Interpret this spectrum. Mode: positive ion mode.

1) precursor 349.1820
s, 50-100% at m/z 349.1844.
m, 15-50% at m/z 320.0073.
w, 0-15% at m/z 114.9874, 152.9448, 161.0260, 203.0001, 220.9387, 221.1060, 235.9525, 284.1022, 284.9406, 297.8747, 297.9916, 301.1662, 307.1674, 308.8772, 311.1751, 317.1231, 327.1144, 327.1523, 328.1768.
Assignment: Ion formula probably C14H30NaO8+. This ion alone may not settle the call. Retention time: 2.4 min.

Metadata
MS platform: maXis
Run type: blank
Title: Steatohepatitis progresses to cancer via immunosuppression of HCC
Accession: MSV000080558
